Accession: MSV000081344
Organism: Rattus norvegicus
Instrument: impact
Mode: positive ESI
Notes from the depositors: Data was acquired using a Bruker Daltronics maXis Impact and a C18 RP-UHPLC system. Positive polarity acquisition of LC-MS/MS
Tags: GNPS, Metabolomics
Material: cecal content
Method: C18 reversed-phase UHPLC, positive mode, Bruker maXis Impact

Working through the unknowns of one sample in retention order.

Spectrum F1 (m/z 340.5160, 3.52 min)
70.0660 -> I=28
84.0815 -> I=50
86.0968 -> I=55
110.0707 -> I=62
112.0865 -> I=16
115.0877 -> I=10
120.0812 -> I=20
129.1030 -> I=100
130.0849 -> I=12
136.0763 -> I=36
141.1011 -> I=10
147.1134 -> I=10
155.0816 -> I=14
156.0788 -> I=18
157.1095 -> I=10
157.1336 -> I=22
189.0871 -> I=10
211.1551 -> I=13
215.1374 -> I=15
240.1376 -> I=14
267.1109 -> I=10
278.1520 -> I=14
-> Low-mass fragments fit 136.0763 C8H10NO+, 129.1030 C6H13N2O+, 120.0812 C8H10N+, 115.0877 C5H11N2O+, 112.0865 C5H10N3+, 110.0707 C5H8N3+, 86.0968 C5H12N+, 84.0815 C5H10N+, 70.0660 C4H8N+. Possible markers: 136.0763 (tyrosine immonium), 120.0812 (phenylalanine immonium), 110.0707 (histidine immonium).

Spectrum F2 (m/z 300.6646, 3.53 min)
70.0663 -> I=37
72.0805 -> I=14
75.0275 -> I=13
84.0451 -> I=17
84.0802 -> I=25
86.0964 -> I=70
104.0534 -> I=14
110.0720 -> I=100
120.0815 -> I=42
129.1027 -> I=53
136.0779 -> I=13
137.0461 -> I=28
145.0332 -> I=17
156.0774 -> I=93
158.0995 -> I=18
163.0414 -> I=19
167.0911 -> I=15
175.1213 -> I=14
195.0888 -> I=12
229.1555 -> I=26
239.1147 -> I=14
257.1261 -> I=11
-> Low-mass fragments fit 86.0964 C5H12N+, 84.0802 C5H10N+, 84.0451 C4H6NO+, 72.0805 C4H10N+. Possible markers: 86.0964 (leucine or isoleucine immonium), 84.0802 (lysine or pipecolate immonium), 84.0451 (glutamate or glutamine fragment).

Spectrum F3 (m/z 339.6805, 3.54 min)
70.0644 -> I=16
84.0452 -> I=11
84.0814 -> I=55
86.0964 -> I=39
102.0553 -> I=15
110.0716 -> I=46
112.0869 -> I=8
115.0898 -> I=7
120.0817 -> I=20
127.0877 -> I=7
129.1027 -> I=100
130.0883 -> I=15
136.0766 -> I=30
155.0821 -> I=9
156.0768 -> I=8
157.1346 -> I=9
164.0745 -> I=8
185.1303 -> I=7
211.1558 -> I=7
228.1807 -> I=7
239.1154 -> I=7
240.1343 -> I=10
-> Low-mass fragments fit 136.0766 C8H10NO+, 129.1027 C6H13N2O+, 127.0877 C6H11N2O+, 120.0817 C8H10N+, 112.0869 C5H10N3+, 110.0716 C5H8N3+, 102.0553 C4H8NO2+, 86.0964 C5H12N+, 84.0814 C5H10N+, 84.0452 C4H6NO+. Possible markers: 136.0766 (tyrosine immonium), 120.0817 (phenylalanine immonium), 110.0716 (histidine immonium).

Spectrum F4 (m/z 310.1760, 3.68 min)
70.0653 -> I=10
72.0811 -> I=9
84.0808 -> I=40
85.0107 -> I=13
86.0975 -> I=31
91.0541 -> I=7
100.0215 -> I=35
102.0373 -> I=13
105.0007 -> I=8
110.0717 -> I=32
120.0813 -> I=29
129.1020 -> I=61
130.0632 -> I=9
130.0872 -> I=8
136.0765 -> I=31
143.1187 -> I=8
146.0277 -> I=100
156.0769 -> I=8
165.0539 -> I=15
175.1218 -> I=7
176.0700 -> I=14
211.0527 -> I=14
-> Ion formula probably C15H24N3O4+. The call may need more than this one scan.
Peaks:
  165.0539 C7H7N3O2+•
  156.0769 C6H10N3O2+ (C9H14O2 lost)
  143.1187 C7H15N2O+ (C8H9NO3 lost)
  136.0765 C8H10NO+ (C7H14N2O3 lost)
  130.0872 C6H12NO2+ (C9H12N2O2 lost)
  129.1020 C6H13N2O+ (C9H11NO3 lost)
  120.0813 C8H10N+ (C7H14N2O4 lost)
  110.0717 C5H8N3+
  91.0541 C7H7+
  86.0975 C5H12N+
  84.0808 C5H10N+
  72.0811 C4H10N+
  70.0653 C4H8N+
Candidates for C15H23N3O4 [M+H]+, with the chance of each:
  Pro-Pro-Pro, O=C(O)C1CCCN1C(=O)C1CCCN1C(=O)C1CCCN1 (41%)
  none of these (59%)

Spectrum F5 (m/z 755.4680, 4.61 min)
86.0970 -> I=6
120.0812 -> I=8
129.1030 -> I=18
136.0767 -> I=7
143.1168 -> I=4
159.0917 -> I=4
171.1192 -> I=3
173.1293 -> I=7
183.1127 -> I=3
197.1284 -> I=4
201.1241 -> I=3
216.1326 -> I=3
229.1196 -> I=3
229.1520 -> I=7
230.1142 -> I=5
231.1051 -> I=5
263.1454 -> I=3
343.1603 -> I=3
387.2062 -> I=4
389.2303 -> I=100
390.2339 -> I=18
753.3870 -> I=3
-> Low-mass fragments fit 136.0767 C8H10NO+, 129.1030 C6H13N2O+, 120.0812 C8H10N+, 86.0970 C5H12N+.

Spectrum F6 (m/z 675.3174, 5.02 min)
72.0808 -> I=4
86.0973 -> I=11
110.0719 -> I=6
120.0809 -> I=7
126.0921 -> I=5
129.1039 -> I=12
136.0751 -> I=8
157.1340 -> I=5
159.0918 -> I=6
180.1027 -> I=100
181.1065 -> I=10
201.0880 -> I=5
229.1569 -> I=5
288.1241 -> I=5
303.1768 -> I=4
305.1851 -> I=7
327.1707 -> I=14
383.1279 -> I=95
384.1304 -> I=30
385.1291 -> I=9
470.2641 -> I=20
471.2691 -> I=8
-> Low-mass fragments fit 159.0918 C10H11N2+, 157.1340 C8H17N2O+, 126.0921 C7H12NO+, 120.0809 C8H10N+, 86.0973 C5H12N+.

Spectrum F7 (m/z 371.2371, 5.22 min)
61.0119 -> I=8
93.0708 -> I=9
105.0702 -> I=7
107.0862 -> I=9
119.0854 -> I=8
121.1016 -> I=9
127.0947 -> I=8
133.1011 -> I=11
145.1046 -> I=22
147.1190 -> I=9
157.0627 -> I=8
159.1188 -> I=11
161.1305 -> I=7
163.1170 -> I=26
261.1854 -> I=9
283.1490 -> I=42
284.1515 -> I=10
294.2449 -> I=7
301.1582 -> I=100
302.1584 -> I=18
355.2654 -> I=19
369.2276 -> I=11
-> Tentative formulas, best first: C19H35N2O3S+, score 0.11. Low-mass fragments fit 133.1011 C10H13+, 121.1016 C9H13+, 119.0854 C9H11+, 107.0862 C8H11+, 105.0702 C8H9+, 93.0708 C7H9+.

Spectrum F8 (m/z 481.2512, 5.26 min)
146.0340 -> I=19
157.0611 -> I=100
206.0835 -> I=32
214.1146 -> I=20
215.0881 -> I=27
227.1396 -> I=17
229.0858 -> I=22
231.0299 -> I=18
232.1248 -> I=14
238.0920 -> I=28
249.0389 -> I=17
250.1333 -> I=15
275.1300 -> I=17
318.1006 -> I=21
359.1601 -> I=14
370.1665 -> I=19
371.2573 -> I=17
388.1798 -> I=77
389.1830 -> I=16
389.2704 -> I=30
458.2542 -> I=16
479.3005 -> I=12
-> Low-mass fragments fit 157.0611 C6H9N2O3+.

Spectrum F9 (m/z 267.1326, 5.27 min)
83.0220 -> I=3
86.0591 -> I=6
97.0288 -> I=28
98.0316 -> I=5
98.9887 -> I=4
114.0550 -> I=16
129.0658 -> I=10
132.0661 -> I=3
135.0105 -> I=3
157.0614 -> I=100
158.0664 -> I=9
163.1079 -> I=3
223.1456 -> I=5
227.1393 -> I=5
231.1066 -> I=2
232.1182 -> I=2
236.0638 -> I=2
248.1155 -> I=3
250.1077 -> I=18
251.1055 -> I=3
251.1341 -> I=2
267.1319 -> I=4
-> [M+Na]+ of C11H20N2O4; best candidate, uncertain: 2-(carbamoylcarbamoyl)-2-ethyl-3-methylhexanoic acid, CCCC(C)C(CC)(C(=O)O)C(=O)NC(N)=O. Another ion of the same compound would help confirm this.
Peaks:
  267.1319 C11H20N2NaO4+ (precursor)
  227.1393 C11H19N2O3+ (HNaO lost)
  157.0614 C6H9N2O3+ (C5H11NaO lost)
  129.0658 C5H9N2O2+ (C6H11NaO2 lost)
  114.0550 C5H8NO2+ (C6H12NNaO2 lost)
  97.0288 C5H5O2+ (C6H15N2NaO2 lost)

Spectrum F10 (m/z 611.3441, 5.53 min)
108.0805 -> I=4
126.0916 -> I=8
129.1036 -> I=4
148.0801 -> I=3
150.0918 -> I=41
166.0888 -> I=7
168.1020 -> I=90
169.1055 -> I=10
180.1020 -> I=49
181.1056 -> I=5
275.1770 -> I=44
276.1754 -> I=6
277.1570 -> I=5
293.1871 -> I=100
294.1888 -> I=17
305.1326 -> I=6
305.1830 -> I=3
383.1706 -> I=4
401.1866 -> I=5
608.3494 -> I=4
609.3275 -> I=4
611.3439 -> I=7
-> C33H47N4O7+; most likely C33H46N4O7 as [M+H]+. No structure assigned. Likely class: Tetrapyrroles and derivatives.
Peaks:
  611.3439 C33H47N4O7+ (precursor)
  305.1326 C24H17+
  293.1871 C16H25N2O3+
  276.1754 C20H22N+
  275.1770 C16H23N2O2+
  180.1020 C10H14NO2+
  168.1020 C9H14NO2+
  150.0918 C9H12NO+
  126.0916 C7H12NO+

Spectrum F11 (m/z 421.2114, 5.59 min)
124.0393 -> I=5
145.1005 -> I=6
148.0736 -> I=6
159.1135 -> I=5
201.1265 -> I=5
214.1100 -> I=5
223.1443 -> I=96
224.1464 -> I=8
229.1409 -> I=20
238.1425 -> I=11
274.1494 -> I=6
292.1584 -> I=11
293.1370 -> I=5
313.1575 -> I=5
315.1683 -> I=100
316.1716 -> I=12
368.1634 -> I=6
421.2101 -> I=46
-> C23H30N2NaO4+; most likely C23H30N2O4 as [M+Na]+. No structure assigned. Another ion of the same compound would help confirm this.
Peaks:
  421.2101 C23H30N2NaO4+ (precursor)
  315.1683 C16H24N2NaO3+ (C7H6O lost)
  313.1575 C21H22NaO+ (C2H8N2O3 lost)
  292.1584 C19H20N2O+•
  238.1425 C11H21NNaO3+ (C12H9NO lost)
  229.1409 C10H22NaO4+ (C13H8N2 lost)
  223.1443 C12H19N2O2+ (C11H11NaO2 lost)
  201.1265 C12H18NaO+
  159.1135 C7H15N2O2+
  148.0736 C7H11NNaO+
  145.1005 C11H13+
  124.0393 C6H6NO2+

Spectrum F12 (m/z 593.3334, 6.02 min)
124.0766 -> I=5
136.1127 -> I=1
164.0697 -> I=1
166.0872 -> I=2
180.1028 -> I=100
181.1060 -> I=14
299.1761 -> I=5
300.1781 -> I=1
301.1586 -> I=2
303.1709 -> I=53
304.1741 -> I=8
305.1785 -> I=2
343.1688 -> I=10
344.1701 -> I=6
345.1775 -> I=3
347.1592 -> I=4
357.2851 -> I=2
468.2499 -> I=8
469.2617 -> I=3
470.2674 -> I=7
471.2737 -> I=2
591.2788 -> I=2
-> [M+H]+ of C33H44N4O6; best candidate, uncertain: Urobilinogen, CCC1=C(C)C(Cc2[nH]c(Cc3[nH]c(CC4NC(=O)C(C)=C4CC)c(C)c3CCC(=O)O)c(CCC(=O)O)c2C)NC1=O.
Peaks:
  468.2499 C26H34N3O5+ (C7H11NO lost)
  303.1709 C17H23N2O3+
  299.1761 C18H23N2O2+
  180.1028 C10H14NO2+
  124.0766 C7H10NO+
Candidates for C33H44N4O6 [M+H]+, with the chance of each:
  Urobilinogen, CCC1=C(C)C(Cc2[nH]c(Cc3[nH]c(CC4NC(=O)C(C)=C4CC)c(C)c3CCC(=O)O)c(CCC(=O)O)c2C)NC1=O (65%)
  CCC1=C(C)C(Cc2[nH]c(Cc3[nH]c(CC4NC(=O)C(CC)=C4C)c(C)c3CCC(=O)O)c(CCC(=O)O)c2C)NC1=O (6%)
  none of these (29%)

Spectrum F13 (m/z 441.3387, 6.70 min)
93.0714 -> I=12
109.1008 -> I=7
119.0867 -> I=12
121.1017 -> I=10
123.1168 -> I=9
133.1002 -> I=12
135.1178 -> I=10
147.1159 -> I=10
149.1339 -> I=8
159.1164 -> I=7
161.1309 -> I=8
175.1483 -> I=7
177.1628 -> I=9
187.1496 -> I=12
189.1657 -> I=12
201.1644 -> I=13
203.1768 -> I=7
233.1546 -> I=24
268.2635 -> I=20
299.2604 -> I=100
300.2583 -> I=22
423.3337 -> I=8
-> Low-mass fragments fit 159.1164 C12H15+, 135.1178 C10H15+, 123.1168 C9H15+, 121.1017 C9H13+, 119.0867 C9H11+, 109.1008 C8H13+.

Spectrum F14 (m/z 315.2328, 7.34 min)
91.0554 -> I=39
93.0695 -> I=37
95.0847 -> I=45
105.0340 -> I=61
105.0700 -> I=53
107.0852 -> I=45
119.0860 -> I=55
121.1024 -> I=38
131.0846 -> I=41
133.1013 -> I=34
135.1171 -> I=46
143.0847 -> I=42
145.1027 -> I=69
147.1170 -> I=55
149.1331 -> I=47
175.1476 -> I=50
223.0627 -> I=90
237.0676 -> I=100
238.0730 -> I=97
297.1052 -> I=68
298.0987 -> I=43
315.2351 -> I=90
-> Composition C21H31O2+; not identified further.

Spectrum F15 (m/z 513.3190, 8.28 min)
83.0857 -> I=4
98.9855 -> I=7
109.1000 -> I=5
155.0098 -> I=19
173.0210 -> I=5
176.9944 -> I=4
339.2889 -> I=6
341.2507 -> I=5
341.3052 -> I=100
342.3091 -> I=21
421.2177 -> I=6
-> Likely the lipid LPG 18:0 (C24H49O9P, [M+H]+).
Peaks:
  341.3052 C21H41O3+ (C3H9O6P lost)
  339.2889 C21H39O3+ (C3H11O6P lost)
  173.0210 C3H10O6P+
  155.0098 C3H8O5P+
  83.0857 C6H11+

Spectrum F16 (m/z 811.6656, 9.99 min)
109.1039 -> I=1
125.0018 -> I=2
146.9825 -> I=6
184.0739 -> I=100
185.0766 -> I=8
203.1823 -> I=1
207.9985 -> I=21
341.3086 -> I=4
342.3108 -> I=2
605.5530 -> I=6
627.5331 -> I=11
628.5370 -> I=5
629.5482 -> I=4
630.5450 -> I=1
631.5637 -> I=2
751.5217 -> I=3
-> Tentatively the lipid SM 42:3;O2 (C47H91N2O6P, [M+H]+).
Peaks:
  184.0739 C5H15NO4P+

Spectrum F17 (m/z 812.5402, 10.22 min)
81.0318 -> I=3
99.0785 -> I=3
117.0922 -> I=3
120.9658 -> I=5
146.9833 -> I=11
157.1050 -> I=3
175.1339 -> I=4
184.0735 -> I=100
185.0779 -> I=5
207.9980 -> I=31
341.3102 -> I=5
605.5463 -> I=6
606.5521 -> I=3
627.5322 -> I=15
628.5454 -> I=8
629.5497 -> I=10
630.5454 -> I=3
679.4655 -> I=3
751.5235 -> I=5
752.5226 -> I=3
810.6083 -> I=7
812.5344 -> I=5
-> Likely the lipid PS 38:4 (C44H78NO10P, [M+H]+).
Peaks:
  629.5497 C41H73O4+ (C3H6NO6P lost)
  628.5454 C37H75NO4P+ (C7H4O6 lost)
  184.0735 C5H15NO4P+
  175.1339 C9H19O3+
